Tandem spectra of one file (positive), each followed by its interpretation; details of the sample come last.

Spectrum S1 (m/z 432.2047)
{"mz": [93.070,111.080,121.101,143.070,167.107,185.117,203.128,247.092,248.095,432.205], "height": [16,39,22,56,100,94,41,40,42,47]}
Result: Low-mass fragments fit 143.070 C7H11O3+, 121.101 C9H13+, 111.080 C7H11O+, 93.070 C7H9+. Tentative formulas, best first: C20H34NO7S+ (score 0.22, explains 86%). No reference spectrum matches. Retention 369 s.

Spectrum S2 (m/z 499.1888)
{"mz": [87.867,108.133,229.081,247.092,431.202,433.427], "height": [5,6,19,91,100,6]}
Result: Tentative formulas, best first: C19H36N2O9PS+ (score 0.11, explains 77%). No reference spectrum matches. Retention 369 s.

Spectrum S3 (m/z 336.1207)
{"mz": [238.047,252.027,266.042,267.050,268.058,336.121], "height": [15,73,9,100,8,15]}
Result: Peaks explained: 252.027 C12H7NNaO4+, 238.047 C12H9NNaO3+. [M+Na]+ of C18H19NO4; a weak lead is COc1ccc2c(OC)c3ccoc3nc2c1OCC=C(C)C or something close to it. Class: Quinolines and derivatives. Estimated probability 0.51. Retention 395 s.
Possible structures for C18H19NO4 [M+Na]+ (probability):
  7-Isopentenyloxy-gamma-fagarine, COc1c2ccoc2nc2c(OC)c(OCC=C(C)C)ccc12: 16%
  COc1ccc2c(OC)c3ccoc3nc2c1OCC=C(C)C: 9%
  Tecleanatalensine B, COc1cc2nc3occc3c(OC)c2cc1OCC=C(C)C: 5%
  4,6-dimethoxy-7-(3-methylbut-2-enoxy)furo[2,3-b]quinoline, COc1cc2c(OC)c3ccoc3nc2cc1OCC=C(C)C: 4%
  not listed: 66%

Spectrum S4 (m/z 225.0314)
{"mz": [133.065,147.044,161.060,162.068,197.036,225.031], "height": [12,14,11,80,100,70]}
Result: Losses from the precursor: CO to 197.036. Fragments: 197.036 C10H10ClO2+, 161.060 C10H9O2+, 147.044 C9H7O2+, 133.065 C9H9O+. C11H10ClO3+; most likely C11H9ClO3 as [M+H]+. No structure assigned. Estimated probability 0.73. Retention 410 s.

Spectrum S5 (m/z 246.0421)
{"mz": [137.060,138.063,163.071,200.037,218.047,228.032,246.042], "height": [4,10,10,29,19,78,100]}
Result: Losses from the precursor: H2O to 228.032, CO to 218.047, CH2O2 to 200.037. No formula scored well. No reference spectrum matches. Retention 411 s.

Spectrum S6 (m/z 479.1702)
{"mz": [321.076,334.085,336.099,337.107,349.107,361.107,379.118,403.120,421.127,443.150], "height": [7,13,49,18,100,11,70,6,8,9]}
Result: Assigned ions: 379.118 C22H19O6+, 349.107 C21H17O5+, 337.107 C20H17O5+. Ion formula probably C27H27O8+. Estimated probability 0.83. Retention 412 s.

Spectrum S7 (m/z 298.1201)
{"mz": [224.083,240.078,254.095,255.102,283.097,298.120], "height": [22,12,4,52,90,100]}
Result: Tentative formulas, best first: C14H21NO4P+ (score 0.42, explains 97%); C15H21ClNO3+ (score 0.16, explains 100%). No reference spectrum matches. Retention 422 s.

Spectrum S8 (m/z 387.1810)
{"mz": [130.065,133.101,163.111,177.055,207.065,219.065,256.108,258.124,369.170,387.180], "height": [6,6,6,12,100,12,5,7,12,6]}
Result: Losses from the precursor: H2O to 369.170. C22H27O6+; most likely C22H26O6 as [M+H]+. No structure assigned. Estimated probability 0.78. Retention 465 s.
Possible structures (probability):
  COc1c(C)c2c(c(O)c1CC=C(C)CCC=C(C)C(O)CC(=O)O)C(=O)OC2 as [M+H-H2O]+: 17%
  COc1c(C)c2c(c(O)c1CC=C(C)CCC=C(C)C=CC(=O)O)C(=O)OC2 as [M+H]+ (in silico): 14%
  not listed: 69%

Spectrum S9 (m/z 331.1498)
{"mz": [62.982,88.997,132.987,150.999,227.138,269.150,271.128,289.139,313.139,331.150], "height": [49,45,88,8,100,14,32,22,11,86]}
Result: Losses from the precursor: H2O to 313.139, C2H2O to 289.139, C2H4O2 to 271.128. No formula scored well. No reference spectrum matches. Retention 479 s.

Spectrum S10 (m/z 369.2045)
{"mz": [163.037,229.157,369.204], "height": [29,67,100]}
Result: Peaks explained: 229.157 C14H22NaO+, 163.037 C7H8NaO3+. Ion formula probably C21H30NaO4+. Estimated probability 0.90. Retention 486 s.
Possible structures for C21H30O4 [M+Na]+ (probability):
  Tricycloalternarene 8a, CC(=CCC=C(C)C1CCC2(C)OC3=C(CC12)C(=O)CCC3O)CO: 6%
  Tricycloalterfurene A, CC(C)=CCCC(C)=CC1CC2(C)OC3=C(CC2O1)C(=O)CCC3O: 4%
  Tricycloalternarene Y, CC(C)=CCCC(C)=CC1CC2(C)OC3=C(CC2O1)C(=O)C(O)CC3: 4%
  not listed: 86%

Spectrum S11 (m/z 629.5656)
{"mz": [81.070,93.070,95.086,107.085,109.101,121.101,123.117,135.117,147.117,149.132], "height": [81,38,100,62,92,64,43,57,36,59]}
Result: Tentative formulas, best first: C45H73O+ (score 0.88, explains 100%). The first would be C45H72O as [M+H]+. If C45H73O+: peaks explained: 149.132 C11H17+, 121.101 C9H13+, 109.101 C8H13+, 107.085 C8H11+, 95.086 C7H11+, 81.070 C6H9+. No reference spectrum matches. Retention 517 s.

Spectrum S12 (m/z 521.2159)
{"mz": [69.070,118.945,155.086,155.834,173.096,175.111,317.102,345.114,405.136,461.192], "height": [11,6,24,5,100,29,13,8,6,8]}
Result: Main product ions: 175.111 C12H15O+, 173.096 C12H13O+. Ion formula probably C30H33O8+. Estimated probability 0.56. Retention 519 s.

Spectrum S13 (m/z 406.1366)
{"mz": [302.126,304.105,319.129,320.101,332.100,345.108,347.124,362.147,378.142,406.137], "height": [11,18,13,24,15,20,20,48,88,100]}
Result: Losses from the precursor: CO to 378.142, CO2 to 362.147. No formula scored well. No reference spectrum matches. Retention 539 s.

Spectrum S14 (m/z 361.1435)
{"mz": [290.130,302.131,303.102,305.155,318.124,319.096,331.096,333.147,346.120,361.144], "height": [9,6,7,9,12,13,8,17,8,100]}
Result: Losses from the precursor: C3H6 to 319.096. Ion formula probably C23H21O4+. Estimated probability 0.85. Retention 540 s.
Possible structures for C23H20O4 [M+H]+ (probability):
  COc1ccc2c(C)c(-c3cc(=O)oc4cc5c(cc34)CCCC5)oc2c1: 28%
  COc1ccc(-c2coc3c(C)c4oc(=O)c5c(c4cc23)CCCC5)cc1: 13%
  COc1cccc(-c2coc3c(C)c4oc(=O)c5c(c4cc23)CCCC5)c1: 10%
  COc1cccc(-c2coc3c2c(C)cc2oc(=O)c4c(c23)CCCC4)c1: 8%
  COc1ccc(-c2coc3cc4oc(=O)c5c(c4cc23)CCCCC5)cc1: 7%
  not listed: 34%

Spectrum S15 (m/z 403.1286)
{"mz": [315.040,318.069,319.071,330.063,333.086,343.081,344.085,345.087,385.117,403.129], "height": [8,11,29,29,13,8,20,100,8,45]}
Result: Tentative formulas, best first: C23H19N2O5+ (score 0.55, explains 66%); C15H23N4O7S+ (score 0.12, explains 60%). The first would be C23H18N2O5 as [M+H]+. If C23H19N2O5+: fragment formulas: 385.117 C23H17N2O4+, 345.087 C20H13N2O4+, 333.086 C19H13N2O4+, 319.071 C18H11N2O4+. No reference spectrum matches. Retention 598 s.

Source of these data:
MS platform: Q Exactive
Preparation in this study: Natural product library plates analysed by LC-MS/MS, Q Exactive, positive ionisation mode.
Method: Q Exactive, positive mode
Material: natural product library plate
Data set: NIH NPAC ACONN Natural Products - Q-Exactive - Positive
